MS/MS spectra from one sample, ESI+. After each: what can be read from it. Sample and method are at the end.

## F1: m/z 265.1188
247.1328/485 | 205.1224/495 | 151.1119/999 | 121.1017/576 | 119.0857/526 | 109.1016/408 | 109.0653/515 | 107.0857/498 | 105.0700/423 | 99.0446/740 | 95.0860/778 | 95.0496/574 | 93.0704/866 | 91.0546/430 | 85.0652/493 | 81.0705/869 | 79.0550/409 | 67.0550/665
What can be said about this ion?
The ion is C13H17N2O4+. A better scan would help confirm this. (p = 0.93). Eluted at 6.8 min.
Fragment ions: 67.0550 = C5H7+; 79.0550 = C6H7+; 81.0705 = C6H9+; 85.0652 = C5H9O+; 91.0546 = C7H7+; 93.0704 = C7H9+; 95.0496 = C6H7O+; 95.0860 = C7H11+; 99.0446 = C5H7O2+; 105.0700 = C8H9+; 107.0857 = C8H11+; 109.0653 = C7H9O+; 109.1016 = C8H13+; 119.0857 = C9H11+; 121.1017 = C9H13+; 151.1119 = C10H15O+

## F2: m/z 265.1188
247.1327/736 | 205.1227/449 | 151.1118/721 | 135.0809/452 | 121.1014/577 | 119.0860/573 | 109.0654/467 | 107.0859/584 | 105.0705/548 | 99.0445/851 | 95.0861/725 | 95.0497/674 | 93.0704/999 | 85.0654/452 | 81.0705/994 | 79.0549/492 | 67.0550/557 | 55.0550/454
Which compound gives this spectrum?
The ion is C13H17N2O4+. A better scan would help confirm this. (p = 0.93). Eluted at 6.8 min.
Fragment ions: 55.0550 = C4H7+; 67.0550 = C5H7+; 79.0549 = C6H7+; 81.0705 = C6H9+; 85.0654 = C5H9O+; 93.0704 = C7H9+; 95.0497 = C6H7O+; 95.0861 = C7H11+; 99.0445 = C5H7O2+; 105.0705 = C8H9+; 107.0859 = C8H11+; 109.0654 = C7H9O+; 119.0860 = C9H11+; 121.1014 = C9H13+; 135.0809 = C9H11O+; 151.1118 = C10H15O+

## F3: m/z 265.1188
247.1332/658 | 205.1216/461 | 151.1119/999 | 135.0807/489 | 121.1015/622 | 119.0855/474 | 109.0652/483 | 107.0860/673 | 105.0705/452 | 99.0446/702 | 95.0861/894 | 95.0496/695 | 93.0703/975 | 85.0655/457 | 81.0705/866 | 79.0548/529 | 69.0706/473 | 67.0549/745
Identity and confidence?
The ion is C13H17N2O4+. A better scan would help confirm this. (p = 0.93). Eluted at 6.8 min.
Fragment ions: 67.0549 = C5H7+; 69.0706 = C5H9+; 79.0548 = C6H7+; 81.0705 = C6H9+; 85.0655 = C5H9O+; 93.0703 = C7H9+; 95.0496 = C6H7O+; 95.0861 = C7H11+; 99.0446 = C5H7O2+; 105.0705 = C8H9+; 107.0860 = C8H11+; 109.0652 = C7H9O+; 119.0855 = C9H11+; 121.1015 = C9H13+; 135.0807 = C9H11O+; 151.1119 = C10H15O+

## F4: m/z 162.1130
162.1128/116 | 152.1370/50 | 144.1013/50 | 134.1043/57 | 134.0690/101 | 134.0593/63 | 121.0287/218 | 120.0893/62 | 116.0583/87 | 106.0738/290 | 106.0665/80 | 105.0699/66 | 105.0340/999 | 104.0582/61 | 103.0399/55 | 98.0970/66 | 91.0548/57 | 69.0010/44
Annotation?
Tentative composition C7H16NO3+. Some main peaks are unassigned, so the spectrum may be mixed. Eluted at 6.8 min.

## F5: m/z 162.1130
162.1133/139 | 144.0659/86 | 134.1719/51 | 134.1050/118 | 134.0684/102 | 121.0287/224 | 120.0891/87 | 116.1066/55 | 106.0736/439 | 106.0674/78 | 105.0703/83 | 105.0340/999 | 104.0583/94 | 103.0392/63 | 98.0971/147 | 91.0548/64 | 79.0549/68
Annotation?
Tentative composition C7H16NO3+. Some main peaks are unassigned, so the spectrum may be mixed. Eluted at 6.9 min.

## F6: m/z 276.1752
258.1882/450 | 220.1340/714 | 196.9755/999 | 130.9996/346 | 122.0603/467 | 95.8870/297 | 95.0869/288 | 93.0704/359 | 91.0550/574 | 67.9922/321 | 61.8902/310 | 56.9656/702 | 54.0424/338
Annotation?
The ion is C20H22N+. A better scan would help confirm this. Eluted at 6.9 min.

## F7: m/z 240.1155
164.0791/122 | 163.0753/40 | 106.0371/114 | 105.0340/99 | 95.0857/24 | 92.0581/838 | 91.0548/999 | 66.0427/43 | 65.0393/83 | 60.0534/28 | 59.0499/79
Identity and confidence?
Tentative composition C13H19ClNO+. A better scan would help confirm this. Some main peaks are unassigned, so the spectrum may be mixed. Eluted at 6.8 min.

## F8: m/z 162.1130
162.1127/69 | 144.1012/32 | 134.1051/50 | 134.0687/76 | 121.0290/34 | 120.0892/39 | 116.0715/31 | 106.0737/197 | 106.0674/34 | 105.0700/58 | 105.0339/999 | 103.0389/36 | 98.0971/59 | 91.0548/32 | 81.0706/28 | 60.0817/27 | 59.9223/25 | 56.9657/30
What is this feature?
Tentative composition C7H16NO3+. Some main peaks are unassigned, so the spectrum may be mixed. Eluted at 6.8 min.

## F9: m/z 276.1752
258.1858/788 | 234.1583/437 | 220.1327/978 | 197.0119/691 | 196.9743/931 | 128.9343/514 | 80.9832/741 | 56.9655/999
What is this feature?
The ion is C20H22N+. A better scan would help confirm this. Eluted at 6.8 min.

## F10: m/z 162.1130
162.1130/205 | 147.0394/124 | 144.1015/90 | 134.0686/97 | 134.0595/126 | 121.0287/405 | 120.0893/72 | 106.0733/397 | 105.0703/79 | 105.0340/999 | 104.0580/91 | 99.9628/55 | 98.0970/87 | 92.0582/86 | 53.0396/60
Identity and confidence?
Tentative composition C7H16NO3+. Some main peaks are unassigned, so the spectrum may be mixed. Eluted at 6.8 min.

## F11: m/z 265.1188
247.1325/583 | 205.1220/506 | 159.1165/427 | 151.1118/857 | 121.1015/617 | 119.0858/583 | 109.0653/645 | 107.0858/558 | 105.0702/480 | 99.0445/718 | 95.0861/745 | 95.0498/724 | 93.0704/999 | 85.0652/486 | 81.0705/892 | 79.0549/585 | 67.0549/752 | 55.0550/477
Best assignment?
The ion is C13H17N2O4+. A better scan would help confirm this. (p = 0.93). Eluted at 6.8 min.
Fragment ions: 55.0550 = C4H7+; 67.0549 = C5H7+; 79.0549 = C6H7+; 81.0705 = C6H9+; 85.0652 = C5H9O+; 93.0704 = C7H9+; 95.0498 = C6H7O+; 95.0861 = C7H11+; 99.0445 = C5H7O2+; 105.0702 = C8H9+; 107.0858 = C8H11+; 109.0653 = C7H9O+; 119.0858 = C9H11+; 121.1015 = C9H13+; 151.1118 = C10H15O+; 159.1165 = C12H15+

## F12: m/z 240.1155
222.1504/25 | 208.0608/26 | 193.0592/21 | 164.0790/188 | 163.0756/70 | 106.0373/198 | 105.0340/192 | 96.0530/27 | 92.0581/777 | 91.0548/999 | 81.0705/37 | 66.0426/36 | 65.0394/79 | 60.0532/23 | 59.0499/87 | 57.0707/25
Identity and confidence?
Tentative composition C13H19ClNO+. A better scan would help confirm this. (p = 0.83). Eluted at 6.8 min.
Fragment ions: 59.0499 = C3H7O+; 65.0394 = C5H5+; 91.0548 = C7H7+; 105.0340 = C7H5O+

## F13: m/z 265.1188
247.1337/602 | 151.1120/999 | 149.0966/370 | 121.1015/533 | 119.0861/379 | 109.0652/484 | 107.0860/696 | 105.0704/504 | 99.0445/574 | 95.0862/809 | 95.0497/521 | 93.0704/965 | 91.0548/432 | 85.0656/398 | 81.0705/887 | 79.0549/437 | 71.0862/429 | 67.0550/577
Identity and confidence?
The ion is C13H17N2O4+. A better scan would help confirm this. (p = 0.93). Eluted at 6.8 min.
Fragment ions: 67.0550 = C5H7+; 71.0862 = C5H11+; 79.0549 = C6H7+; 81.0705 = C6H9+; 85.0656 = C5H9O+; 91.0548 = C7H7+; 93.0704 = C7H9+; 95.0497 = C6H7O+; 95.0862 = C7H11+; 99.0445 = C5H7O2+; 105.0704 = C8H9+; 107.0860 = C8H11+; 109.0652 = C7H9O+; 119.0861 = C9H11+; 121.1015 = C9H13+; 149.0966 = C10H13O+; 151.1120 = C10H15O+

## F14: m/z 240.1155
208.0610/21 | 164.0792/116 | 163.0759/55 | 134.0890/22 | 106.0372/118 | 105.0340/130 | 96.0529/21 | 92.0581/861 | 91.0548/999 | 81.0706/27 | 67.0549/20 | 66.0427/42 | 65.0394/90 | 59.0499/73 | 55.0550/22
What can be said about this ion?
Tentative composition C13H19ClNO+. A better scan would help confirm this. (p = 0.82). Eluted at 6.9 min.
Fragment ions: 59.0499 = C3H7O+; 65.0394 = C5H5+; 91.0548 = C7H7+; 105.0340 = C7H5O+

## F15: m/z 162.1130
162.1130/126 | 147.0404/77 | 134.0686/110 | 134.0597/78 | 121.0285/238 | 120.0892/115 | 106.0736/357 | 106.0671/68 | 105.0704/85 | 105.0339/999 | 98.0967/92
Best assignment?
Tentative composition C7H16NO3+. Some main peaks are unassigned, so the spectrum may be mixed. Eluted at 6.8 min.

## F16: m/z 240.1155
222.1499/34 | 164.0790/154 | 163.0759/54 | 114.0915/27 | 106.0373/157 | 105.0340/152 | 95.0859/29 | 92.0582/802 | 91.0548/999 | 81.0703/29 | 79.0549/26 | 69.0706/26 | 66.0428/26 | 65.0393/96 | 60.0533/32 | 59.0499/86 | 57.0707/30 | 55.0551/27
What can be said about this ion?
Tentative composition C13H19ClNO+. A better scan would help confirm this. (p = 0.82). Eluted at 6.9 min.
Fragment ions: 59.0499 = C3H7O+; 65.0393 = C5H5+; 91.0548 = C7H7+; 105.0340 = C7H5O+

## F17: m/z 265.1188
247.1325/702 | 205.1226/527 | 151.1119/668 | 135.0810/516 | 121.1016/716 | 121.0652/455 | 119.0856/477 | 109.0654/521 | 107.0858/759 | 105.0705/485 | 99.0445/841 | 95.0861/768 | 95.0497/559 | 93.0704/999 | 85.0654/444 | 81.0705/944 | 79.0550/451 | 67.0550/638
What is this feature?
The ion is C13H17N2O4+. A better scan would help confirm this. (p = 0.93). Eluted at 6.8 min.
Fragment ions: 67.0550 = C5H7+; 79.0550 = C6H7+; 81.0705 = C6H9+; 85.0654 = C5H9O+; 93.0704 = C7H9+; 95.0497 = C6H7O+; 95.0861 = C7H11+; 99.0445 = C5H7O2+; 105.0705 = C8H9+; 107.0858 = C8H11+; 109.0654 = C7H9O+; 119.0856 = C9H11+; 121.0652 = C8H9O+; 121.1016 = C9H13+; 135.0810 = C9H11O+; 151.1119 = C10H15O+

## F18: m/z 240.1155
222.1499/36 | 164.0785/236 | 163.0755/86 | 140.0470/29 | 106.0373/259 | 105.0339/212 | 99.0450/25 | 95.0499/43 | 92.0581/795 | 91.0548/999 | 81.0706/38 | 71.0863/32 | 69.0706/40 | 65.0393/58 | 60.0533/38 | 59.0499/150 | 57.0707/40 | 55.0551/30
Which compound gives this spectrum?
Tentative composition C13H19ClNO+. A better scan would help confirm this. (p = 0.82). Eluted at 6.9 min.
Fragment ions: 57.0707 = C4H9+; 59.0499 = C3H7O+; 65.0393 = C5H5+; 69.0706 = C5H9+; 91.0548 = C7H7+; 95.0499 = C6H7O+; 105.0339 = C7H5O+

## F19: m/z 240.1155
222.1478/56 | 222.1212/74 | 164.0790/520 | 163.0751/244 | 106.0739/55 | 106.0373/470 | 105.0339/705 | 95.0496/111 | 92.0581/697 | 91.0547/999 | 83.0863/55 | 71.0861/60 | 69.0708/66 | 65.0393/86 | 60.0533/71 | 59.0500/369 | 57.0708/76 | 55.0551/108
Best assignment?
Ion C13H19ClNO+, likely [M+H]+ of C13H18ClNO; structure open. A better scan would help confirm this. (p = 0.79). Eluted at 6.8 min.
Fragment ions: 55.0551 = C4H7+; 57.0708 = C4H9+; 59.0500 = C3H7O+; 65.0393 = C5H5+; 69.0708 = C5H9+; 71.0861 = C5H11+; 83.0863 = C6H11+; 91.0547 = C7H7+; 95.0496 = C6H7O+; 105.0339 = C7H5O+

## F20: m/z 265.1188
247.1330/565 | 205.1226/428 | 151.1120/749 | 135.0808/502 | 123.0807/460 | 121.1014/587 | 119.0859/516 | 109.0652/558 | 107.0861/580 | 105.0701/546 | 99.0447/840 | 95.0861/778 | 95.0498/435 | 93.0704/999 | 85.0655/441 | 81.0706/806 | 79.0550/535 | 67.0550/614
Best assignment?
The ion is C13H17N2O4+. A better scan would help confirm this. (p = 0.93). Eluted at 6.9 min.
Fragment ions: 67.0550 = C5H7+; 79.0550 = C6H7+; 81.0706 = C6H9+; 85.0655 = C5H9O+; 93.0704 = C7H9+; 95.0498 = C6H7O+; 95.0861 = C7H11+; 99.0447 = C5H7O2+; 105.0701 = C8H9+; 107.0861 = C8H11+; 109.0652 = C7H9O+; 119.0859 = C9H11+; 121.1014 = C9H13+; 123.0807 = C8H11O+; 135.0808 = C9H11O+; 151.1120 = C10H15O+

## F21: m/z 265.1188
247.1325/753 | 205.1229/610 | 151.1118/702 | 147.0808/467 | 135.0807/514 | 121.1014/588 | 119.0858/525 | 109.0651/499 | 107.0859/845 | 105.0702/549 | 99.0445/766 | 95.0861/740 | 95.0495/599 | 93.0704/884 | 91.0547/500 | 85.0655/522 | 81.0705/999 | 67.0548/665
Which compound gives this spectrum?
The ion is C13H17N2O4+. A better scan would help confirm this. (p = 0.93). Eluted at 6.9 min.
Fragment ions: 67.0548 = C5H7+; 81.0705 = C6H9+; 85.0655 = C5H9O+; 91.0547 = C7H7+; 93.0704 = C7H9+; 95.0495 = C6H7O+; 95.0861 = C7H11+; 99.0445 = C5H7O2+; 105.0702 = C8H9+; 107.0859 = C8H11+; 109.0651 = C7H9O+; 119.0858 = C9H11+; 121.1014 = C9H13+; 135.0807 = C9H11O+; 147.0808 = C10H11O+; 151.1118 = C10H15O+

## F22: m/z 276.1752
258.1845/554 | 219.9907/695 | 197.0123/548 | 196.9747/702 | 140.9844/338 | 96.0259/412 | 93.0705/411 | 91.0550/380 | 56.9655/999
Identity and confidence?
Tentative composition C20H22N+. A better scan would help confirm this. Eluted at 6.8 min.

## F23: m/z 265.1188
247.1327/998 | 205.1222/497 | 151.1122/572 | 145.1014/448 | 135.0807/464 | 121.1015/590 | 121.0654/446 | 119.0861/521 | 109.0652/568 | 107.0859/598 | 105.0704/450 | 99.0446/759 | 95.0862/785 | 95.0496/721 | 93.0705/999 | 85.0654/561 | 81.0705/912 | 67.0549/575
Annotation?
The ion is C13H17N2O4+. A better scan would help confirm this. (p = 0.93). Eluted at 6.9 min.
Fragment ions: 67.0549 = C5H7+; 81.0705 = C6H9+; 85.0654 = C5H9O+; 93.0705 = C7H9+; 95.0496 = C6H7O+; 95.0862 = C7H11+; 99.0446 = C5H7O2+; 105.0704 = C8H9+; 107.0859 = C8H11+; 109.0652 = C7H9O+; 119.0861 = C9H11+; 121.0654 = C8H9O+; 121.1015 = C9H13+; 135.0807 = C9H11O+; 145.1014 = C11H13+; 151.1122 = C10H15O+

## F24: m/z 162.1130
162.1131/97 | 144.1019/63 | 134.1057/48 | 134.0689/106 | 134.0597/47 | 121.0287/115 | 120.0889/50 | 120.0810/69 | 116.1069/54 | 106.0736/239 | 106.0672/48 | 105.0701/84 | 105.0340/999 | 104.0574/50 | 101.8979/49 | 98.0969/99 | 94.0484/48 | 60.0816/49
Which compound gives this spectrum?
Tentative composition C7H16NO3+. Some main peaks are unassigned, so the spectrum may be mixed. Eluted at 6.8 min.

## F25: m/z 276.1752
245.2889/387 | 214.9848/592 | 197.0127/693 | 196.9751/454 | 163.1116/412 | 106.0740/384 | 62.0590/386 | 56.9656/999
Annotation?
Tentative composition C20H22N+. A better scan would help confirm this. Eluted at 6.8 min.

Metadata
Source given for the study: chemicals
Mass spectrometer: Q Exactive Plus
Time: 45 min
Dose: 1 uM
Material: phenylacetyl L-glutamine
Setting: Floor surface
Data set: Swabbing Project Massive Documents data
